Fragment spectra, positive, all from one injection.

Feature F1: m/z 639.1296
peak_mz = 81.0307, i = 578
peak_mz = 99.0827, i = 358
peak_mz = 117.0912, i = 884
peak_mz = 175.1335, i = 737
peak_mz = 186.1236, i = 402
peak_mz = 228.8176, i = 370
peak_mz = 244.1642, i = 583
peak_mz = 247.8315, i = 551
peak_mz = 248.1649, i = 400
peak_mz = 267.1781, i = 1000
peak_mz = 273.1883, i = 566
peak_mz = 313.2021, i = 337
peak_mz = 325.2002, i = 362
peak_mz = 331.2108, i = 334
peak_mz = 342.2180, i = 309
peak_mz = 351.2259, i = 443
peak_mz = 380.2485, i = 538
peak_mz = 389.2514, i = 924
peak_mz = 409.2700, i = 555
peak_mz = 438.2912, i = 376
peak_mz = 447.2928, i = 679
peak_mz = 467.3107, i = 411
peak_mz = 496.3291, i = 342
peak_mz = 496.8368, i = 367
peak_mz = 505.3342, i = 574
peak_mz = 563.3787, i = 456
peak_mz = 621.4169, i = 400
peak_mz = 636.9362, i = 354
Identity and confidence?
By mass alone: 117.0912 C6H13O2+. RT = 588 s

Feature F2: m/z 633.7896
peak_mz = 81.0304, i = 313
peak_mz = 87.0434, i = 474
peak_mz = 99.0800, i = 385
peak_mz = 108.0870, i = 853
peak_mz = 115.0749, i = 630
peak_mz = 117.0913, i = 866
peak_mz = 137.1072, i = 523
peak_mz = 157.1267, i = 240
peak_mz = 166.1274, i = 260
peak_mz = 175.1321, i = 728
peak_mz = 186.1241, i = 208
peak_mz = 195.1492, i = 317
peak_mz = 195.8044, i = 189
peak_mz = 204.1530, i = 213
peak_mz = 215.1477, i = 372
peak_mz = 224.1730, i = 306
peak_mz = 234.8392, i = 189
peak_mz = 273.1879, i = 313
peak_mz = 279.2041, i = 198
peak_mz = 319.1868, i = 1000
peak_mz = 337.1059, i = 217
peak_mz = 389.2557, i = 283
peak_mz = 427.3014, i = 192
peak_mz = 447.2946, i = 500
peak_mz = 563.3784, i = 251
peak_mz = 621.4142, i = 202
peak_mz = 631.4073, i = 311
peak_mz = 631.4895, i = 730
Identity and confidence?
By mass alone: 137.1072 C8H13N2+, 117.0913 C6H13O2+, 87.0434 C4H7O2+. RT = 589 s

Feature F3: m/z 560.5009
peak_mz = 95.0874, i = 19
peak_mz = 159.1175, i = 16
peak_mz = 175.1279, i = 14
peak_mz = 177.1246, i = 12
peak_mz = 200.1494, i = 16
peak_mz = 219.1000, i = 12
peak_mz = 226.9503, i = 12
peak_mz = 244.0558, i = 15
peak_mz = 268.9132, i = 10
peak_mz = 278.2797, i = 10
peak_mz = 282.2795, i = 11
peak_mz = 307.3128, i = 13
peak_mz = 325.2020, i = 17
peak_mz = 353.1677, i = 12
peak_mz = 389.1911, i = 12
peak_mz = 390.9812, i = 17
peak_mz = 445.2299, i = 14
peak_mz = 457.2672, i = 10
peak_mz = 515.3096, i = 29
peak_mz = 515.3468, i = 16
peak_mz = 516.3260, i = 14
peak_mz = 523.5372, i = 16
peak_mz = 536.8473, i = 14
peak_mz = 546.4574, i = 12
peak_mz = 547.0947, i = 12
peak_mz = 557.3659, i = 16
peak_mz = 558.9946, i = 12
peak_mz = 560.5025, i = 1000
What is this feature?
Ion formula probably C36H66NO3+. This scan alone may not settle the call. RT = 593 s

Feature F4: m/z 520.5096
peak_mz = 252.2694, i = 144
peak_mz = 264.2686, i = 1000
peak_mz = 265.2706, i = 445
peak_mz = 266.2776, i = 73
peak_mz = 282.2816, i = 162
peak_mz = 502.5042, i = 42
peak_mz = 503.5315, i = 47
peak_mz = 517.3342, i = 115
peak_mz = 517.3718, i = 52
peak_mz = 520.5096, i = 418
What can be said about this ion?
Ion formula C34H66NO2+; adduct and structure open. Likely class: Sphingolipids. This scan alone may not settle the call. RT = 593 s.
Peak formulas, by exact mass: 252.2694: C17H34N+; 264.2686: C18H34N+; 520.5096: C34H66NO2+ precursor

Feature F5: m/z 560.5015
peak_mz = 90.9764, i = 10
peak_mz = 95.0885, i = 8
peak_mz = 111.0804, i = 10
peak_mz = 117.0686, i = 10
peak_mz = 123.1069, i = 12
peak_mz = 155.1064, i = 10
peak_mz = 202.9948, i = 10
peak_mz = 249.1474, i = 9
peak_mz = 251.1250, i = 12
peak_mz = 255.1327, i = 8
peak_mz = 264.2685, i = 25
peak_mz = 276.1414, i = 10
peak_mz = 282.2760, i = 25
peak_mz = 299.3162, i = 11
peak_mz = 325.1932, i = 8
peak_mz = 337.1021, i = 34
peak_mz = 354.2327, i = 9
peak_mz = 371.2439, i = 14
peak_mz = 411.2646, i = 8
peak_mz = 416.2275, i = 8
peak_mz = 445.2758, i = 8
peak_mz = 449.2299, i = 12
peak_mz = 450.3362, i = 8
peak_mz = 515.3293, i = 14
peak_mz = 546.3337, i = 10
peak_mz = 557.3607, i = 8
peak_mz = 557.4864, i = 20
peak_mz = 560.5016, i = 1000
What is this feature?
Ion formula probably C36H66NO3+. This scan alone may not settle the call. RT = 594 s

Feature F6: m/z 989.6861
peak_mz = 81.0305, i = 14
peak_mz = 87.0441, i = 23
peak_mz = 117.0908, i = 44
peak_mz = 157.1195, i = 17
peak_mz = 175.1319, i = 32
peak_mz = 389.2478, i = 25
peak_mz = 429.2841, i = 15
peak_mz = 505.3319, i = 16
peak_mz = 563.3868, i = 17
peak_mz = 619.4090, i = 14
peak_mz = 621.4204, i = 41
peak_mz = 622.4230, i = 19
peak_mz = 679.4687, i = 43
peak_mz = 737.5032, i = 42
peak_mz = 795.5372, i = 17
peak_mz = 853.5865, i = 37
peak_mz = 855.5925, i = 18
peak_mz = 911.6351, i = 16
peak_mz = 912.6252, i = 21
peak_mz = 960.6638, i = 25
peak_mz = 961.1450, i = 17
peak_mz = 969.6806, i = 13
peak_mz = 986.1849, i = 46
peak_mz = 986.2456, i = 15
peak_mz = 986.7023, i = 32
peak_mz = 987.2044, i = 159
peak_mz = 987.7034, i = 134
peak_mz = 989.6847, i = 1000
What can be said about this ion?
By mass alone: 117.0908 C6H13O2+, 87.0441 C4H7O2+. RT = 594 s

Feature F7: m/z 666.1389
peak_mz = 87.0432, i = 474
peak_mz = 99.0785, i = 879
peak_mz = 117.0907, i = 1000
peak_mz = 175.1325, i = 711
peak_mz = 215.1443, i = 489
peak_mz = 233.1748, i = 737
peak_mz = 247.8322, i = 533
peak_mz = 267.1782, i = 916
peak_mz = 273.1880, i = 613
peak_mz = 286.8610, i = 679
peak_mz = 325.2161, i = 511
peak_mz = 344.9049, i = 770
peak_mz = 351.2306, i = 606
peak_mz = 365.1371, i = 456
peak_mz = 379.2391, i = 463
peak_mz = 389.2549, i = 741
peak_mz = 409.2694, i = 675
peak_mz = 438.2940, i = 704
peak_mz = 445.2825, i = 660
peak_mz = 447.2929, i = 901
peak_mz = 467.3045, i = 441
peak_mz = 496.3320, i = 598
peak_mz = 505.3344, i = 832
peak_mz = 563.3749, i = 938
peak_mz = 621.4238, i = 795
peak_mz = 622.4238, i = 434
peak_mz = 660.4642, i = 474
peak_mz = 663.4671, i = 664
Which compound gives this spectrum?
Reads as inorganic or metal-containing ion. This scan alone may not settle the call. RT = 596 s

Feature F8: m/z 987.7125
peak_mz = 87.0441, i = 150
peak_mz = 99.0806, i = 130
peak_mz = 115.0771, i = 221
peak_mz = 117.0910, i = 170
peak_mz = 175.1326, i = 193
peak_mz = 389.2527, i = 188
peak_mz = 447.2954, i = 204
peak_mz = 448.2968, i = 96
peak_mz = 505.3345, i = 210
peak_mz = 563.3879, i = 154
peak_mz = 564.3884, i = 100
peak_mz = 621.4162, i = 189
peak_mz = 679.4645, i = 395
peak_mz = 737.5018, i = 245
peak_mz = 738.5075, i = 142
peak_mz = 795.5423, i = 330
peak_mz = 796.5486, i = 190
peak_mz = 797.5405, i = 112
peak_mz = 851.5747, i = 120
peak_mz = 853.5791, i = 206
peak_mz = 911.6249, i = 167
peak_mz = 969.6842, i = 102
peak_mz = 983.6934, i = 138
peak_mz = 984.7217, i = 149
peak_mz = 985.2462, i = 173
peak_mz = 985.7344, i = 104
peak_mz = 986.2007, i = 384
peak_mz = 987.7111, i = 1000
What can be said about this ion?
By mass alone: 117.0910 C6H13O2+, 99.0806 C6H11O+, 87.0441 C4H7O2+. RT = 596 s

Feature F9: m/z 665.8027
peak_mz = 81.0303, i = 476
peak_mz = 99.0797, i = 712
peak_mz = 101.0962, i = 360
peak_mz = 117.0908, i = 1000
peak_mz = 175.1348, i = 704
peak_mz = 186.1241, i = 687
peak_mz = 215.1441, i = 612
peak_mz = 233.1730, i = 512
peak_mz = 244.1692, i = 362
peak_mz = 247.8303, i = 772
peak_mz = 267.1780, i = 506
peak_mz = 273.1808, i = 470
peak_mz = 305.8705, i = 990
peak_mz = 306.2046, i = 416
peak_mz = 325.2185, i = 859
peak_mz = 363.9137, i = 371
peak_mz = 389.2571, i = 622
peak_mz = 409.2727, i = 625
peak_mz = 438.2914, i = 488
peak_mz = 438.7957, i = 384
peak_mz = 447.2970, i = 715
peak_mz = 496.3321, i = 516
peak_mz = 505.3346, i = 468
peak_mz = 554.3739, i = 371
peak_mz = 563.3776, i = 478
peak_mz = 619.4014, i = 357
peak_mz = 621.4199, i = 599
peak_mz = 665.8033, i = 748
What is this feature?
Reads as inorganic or metal-containing ion. This scan alone may not settle the call. RT = 597 s

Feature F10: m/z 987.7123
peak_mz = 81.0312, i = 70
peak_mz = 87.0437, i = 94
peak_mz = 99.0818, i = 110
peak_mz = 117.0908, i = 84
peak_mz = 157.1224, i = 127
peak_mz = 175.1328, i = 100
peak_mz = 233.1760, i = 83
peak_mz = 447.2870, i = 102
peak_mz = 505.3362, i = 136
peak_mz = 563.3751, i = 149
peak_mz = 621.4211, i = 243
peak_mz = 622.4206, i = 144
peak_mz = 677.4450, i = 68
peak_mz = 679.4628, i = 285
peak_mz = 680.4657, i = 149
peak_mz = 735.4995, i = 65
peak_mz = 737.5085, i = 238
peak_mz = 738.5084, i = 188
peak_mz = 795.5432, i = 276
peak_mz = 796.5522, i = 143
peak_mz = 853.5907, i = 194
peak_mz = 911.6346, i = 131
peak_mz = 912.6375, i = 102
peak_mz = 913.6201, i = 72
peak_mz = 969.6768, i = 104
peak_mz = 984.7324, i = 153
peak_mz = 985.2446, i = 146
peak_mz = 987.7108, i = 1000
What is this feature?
By mass alone: 157.1224 C9H17O2+, 117.0908 C6H13O2+, 87.0437 C4H7O2+. RT = 597 s

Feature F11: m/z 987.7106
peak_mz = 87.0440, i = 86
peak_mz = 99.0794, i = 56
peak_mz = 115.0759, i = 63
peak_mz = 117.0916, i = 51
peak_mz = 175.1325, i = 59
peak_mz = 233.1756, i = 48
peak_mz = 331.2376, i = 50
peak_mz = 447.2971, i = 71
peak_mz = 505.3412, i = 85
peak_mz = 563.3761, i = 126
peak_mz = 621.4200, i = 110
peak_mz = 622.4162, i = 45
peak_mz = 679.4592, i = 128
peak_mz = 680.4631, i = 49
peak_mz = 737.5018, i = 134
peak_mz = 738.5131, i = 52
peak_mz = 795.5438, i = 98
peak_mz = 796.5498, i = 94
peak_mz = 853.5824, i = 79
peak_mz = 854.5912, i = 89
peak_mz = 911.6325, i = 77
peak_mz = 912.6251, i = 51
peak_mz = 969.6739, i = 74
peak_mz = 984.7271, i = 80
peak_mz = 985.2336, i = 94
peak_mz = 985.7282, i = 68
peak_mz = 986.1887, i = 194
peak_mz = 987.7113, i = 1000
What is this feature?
By mass alone: 117.0916 C6H13O2+, 115.0759 C6H11O2+, 87.0440 C4H7O2+. RT = 598 s

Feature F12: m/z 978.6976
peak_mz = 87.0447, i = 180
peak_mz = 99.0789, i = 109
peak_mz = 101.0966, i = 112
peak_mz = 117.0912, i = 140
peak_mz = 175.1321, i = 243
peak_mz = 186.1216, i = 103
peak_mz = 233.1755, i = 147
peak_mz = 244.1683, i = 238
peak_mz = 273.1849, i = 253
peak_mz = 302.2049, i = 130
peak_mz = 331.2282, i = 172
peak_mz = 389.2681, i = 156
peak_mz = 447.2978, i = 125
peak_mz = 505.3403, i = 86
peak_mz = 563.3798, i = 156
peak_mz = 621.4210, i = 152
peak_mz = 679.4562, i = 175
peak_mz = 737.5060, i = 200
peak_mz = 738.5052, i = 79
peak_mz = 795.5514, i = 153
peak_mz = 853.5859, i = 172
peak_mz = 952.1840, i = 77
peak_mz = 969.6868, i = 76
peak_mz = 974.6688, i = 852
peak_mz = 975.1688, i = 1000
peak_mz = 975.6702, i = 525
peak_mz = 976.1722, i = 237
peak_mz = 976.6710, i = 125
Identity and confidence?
By mass alone: 117.0912 C6H13O2+, 101.0966 C6H13O+, 87.0447 C4H7O2+. RT = 599 s

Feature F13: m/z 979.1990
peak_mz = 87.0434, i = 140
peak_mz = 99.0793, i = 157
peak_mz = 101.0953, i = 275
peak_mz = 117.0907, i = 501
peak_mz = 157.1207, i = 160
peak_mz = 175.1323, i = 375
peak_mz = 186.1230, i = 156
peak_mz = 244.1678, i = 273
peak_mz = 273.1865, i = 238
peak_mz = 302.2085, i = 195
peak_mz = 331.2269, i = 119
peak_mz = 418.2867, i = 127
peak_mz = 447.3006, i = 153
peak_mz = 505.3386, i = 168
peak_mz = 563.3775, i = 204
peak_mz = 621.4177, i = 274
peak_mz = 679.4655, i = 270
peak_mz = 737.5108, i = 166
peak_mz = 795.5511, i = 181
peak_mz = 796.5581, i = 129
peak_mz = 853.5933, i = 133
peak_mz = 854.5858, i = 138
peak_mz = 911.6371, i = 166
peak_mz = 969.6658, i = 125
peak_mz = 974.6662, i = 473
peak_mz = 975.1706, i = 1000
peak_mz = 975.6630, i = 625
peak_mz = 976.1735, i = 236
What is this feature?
By mass alone: 87.0434 C4H7O2+. RT = 599 s

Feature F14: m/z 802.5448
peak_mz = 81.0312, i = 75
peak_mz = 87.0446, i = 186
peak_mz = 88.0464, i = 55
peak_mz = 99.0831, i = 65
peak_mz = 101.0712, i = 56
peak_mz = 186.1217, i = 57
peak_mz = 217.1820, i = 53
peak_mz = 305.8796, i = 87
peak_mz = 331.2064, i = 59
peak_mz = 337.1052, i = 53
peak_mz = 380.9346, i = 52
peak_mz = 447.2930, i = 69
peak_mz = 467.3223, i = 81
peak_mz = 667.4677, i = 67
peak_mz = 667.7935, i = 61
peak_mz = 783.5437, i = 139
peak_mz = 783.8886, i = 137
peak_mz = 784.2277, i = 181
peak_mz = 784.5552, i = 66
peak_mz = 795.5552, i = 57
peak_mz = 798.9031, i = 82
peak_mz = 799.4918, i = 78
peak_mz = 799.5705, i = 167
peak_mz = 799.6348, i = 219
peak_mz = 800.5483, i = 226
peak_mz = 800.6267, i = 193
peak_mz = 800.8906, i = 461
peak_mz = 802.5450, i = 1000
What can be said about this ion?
By mass alone: 101.0712 C4H9N2O+, 87.0446 C4H7O2+. RT = 603 s

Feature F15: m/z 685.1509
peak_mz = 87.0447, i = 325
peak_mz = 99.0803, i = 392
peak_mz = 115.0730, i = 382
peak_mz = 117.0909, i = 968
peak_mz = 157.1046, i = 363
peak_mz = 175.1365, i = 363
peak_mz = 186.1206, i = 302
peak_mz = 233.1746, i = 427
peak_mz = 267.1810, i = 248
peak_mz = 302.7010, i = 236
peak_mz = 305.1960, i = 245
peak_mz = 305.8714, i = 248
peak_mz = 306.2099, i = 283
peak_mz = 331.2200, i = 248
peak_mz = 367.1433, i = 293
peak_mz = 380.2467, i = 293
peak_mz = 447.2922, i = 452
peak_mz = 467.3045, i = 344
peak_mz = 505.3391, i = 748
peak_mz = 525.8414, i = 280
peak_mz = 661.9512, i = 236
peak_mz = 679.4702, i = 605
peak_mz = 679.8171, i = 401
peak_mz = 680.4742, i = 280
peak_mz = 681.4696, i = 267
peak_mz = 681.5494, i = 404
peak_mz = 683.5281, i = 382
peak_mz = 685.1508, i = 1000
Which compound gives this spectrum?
By mass alone: 117.0909 C6H13O2+, 99.0803 C6H11O+, 87.0447 C4H7O2+. RT = 609 s

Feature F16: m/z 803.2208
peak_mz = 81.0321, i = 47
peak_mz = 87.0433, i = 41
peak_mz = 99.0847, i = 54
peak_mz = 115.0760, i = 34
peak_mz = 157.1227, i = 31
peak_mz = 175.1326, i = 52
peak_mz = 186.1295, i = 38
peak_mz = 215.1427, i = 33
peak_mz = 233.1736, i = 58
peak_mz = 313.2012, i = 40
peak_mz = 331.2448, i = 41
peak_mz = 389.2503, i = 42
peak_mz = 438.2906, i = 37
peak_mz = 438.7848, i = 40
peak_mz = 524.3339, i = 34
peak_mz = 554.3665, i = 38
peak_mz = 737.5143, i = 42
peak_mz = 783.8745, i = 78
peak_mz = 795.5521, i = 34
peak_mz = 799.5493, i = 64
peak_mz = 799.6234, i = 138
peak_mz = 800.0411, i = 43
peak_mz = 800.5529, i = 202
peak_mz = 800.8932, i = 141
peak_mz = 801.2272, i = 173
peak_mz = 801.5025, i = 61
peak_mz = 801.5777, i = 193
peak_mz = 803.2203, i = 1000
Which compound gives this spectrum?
By mass alone: 157.1227 C9H17O2+, 115.0760 C6H11O2+, 87.0433 C4H7O2+. RT = 611 s

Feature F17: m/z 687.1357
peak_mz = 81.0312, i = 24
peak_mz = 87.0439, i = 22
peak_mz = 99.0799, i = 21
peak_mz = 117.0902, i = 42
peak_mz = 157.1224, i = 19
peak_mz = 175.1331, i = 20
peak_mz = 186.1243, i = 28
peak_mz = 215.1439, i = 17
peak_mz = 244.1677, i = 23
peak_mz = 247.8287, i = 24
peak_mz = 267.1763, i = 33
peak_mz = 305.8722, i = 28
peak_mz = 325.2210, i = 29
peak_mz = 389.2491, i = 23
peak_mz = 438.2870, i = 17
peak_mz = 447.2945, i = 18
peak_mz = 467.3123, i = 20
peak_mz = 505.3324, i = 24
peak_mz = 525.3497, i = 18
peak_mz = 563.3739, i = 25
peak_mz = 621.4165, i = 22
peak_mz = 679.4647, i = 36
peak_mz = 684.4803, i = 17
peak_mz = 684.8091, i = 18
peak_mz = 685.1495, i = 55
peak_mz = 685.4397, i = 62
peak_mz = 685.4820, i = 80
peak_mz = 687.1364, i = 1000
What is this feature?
By mass alone: 157.1224 C9H17O2+, 87.0439 C4H7O2+. RT = 613 s

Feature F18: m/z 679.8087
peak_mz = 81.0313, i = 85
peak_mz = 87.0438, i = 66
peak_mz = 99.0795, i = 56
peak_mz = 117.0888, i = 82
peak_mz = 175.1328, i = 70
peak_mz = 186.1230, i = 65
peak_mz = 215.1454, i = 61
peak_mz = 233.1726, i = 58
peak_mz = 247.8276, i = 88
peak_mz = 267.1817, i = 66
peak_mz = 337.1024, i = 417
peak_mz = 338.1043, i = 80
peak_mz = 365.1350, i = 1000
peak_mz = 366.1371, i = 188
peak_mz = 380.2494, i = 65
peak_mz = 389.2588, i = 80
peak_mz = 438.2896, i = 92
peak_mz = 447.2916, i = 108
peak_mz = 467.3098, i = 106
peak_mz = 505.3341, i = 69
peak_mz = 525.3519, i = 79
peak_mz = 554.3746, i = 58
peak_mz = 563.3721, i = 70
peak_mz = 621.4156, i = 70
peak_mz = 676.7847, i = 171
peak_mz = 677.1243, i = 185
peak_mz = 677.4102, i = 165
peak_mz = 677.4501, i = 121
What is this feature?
By mass alone: 87.0438 C4H7O2+. RT = 613 s

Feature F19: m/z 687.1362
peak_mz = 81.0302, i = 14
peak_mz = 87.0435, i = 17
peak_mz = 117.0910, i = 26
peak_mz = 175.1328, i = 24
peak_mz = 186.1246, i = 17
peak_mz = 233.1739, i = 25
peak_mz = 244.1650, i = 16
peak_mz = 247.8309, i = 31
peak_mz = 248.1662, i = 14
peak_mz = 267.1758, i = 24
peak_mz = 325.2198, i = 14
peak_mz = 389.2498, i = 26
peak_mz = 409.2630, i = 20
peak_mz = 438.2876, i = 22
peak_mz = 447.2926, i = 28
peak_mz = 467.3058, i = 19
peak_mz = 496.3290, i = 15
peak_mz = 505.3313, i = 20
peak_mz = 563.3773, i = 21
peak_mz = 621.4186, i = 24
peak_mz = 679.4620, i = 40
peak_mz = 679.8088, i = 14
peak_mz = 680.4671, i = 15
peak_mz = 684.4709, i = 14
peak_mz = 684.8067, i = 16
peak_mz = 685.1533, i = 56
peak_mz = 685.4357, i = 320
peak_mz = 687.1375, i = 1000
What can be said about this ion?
By mass alone: 117.0910 C6H13O2+, 87.0435 C4H7O2+. RT = 614 s

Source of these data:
Organism: Homo sapiens
MS platform: maXis
Material: feces
Project: Danone fermentation study
